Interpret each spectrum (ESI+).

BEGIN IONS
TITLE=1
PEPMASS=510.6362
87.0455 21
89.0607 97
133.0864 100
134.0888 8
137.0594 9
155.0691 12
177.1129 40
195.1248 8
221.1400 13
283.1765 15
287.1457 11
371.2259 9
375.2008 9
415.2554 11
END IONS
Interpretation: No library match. Formula: undetermined. Small ions: 89.0607 C4H9O2+, 87.0455 C4H7O2+. Commonly read as 89.0607 (polyethylene glycol unit), though other structures fit. Eluted at 190 s.

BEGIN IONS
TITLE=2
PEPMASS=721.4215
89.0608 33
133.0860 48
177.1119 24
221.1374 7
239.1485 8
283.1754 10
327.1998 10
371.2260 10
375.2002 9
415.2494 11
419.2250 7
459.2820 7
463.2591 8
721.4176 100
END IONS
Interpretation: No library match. Formula: undetermined. Small ions: 89.0608 C4H9O2+. Commonly read as 89.0608 (polyethylene glycol unit), though other structures fit. Eluted at 190 s.

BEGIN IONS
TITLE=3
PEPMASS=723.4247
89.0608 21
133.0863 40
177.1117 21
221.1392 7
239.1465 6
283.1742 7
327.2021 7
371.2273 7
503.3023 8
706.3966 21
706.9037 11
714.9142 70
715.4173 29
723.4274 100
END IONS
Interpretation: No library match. Formula: undetermined. Small ions: 89.0608 C4H9O2+. Commonly read as 89.0608 (polyethylene glycol unit), though other structures fit. Eluted at 190 s.

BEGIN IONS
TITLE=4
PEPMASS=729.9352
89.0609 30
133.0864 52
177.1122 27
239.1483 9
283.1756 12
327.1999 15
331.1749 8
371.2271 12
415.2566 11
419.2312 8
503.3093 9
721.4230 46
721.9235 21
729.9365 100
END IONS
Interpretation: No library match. Formula: undetermined. Small ions: 89.0609 C4H9O2+. Commonly read as 89.0609 (polyethylene glycol unit), though other structures fit. Eluted at 190 s.

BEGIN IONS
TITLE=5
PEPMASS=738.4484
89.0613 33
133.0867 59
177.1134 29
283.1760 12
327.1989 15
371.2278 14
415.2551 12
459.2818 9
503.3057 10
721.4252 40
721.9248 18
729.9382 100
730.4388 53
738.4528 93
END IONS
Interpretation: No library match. Formula: undetermined. Precursor loses NH3 to 721.4252. Small ions: 89.0613 C4H9O2+. Commonly read as 89.0613 (polyethylene glycol unit), though other structures fit. Eluted at 190 s.

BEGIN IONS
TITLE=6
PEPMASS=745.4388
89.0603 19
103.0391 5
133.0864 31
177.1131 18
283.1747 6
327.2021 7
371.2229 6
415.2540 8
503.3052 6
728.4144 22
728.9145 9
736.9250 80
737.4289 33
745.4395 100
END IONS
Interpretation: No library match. Formula: undetermined. Precursor loses NH3 to 728.4144. Small ions: 103.0391 C4H7O3+, 89.0603 C4H9O2+. Commonly read as 89.0603 (polyethylene glycol unit), though other structures fit. Eluted at 191 s.

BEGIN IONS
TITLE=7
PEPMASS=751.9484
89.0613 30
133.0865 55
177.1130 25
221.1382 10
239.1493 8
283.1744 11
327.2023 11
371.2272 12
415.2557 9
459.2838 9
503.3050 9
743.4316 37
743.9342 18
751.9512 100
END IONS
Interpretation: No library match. Formula: undetermined. Small ions: 89.0613 C4H9O2+. Commonly read as 89.0613 (polyethylene glycol unit), though other structures fit. Eluted at 191 s.

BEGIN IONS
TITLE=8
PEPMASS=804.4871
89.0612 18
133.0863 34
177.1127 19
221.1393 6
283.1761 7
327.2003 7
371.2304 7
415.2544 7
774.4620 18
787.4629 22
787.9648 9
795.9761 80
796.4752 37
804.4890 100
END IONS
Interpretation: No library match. Formula: undetermined. Precursor loses NH3 to 787.4629. Small ions: 89.0612 C4H9O2+. Commonly read as 89.0612 (polyethylene glycol unit), though other structures fit. Eluted at 191 s.

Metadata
Species: Homo sapiens
Mass spectrometer: Q-Tof Premier
Study design: Serum metabolomics of human samples analysed by LC-MS on a Q-Tof Premier.
Sample metadata: material: serum; method: Q-Tof Premier
Data set: serum metabolomics
